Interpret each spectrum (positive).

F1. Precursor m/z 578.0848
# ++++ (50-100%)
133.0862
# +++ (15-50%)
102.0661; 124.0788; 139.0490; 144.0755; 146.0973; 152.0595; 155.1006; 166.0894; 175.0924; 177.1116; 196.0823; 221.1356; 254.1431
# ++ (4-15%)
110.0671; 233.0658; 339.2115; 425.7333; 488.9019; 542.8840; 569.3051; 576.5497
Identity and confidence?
Small ions: 146.0973 C10H12N+, 144.0755 C5H10N3O2+. Formula: undetermined. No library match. Retention time: 5.8 min.

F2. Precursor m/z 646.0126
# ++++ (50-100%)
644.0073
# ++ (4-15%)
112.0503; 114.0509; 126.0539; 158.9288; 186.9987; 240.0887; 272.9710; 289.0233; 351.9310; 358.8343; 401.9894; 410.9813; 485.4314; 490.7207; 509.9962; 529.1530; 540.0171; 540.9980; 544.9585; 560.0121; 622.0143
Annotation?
Losses from the precursor: C3H2O3 to 560.0121. Formula: undetermined. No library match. Retention time: 1.5 min.

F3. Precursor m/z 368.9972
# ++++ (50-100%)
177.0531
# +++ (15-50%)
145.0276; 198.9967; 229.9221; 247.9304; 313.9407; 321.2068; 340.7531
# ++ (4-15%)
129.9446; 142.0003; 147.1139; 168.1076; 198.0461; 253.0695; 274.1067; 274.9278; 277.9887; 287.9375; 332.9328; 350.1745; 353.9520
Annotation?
Formula candidates: C14H11Cl2N4O2S+ (60% of fragment height). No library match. Retention time: 3.2 min.

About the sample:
Species: Homo sapiens
MS platform: maXis
Preparation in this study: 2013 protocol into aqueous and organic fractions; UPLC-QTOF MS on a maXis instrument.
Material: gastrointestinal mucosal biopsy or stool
Method: aqueous extract, maXis
Dataset: Human dataset
MassIVE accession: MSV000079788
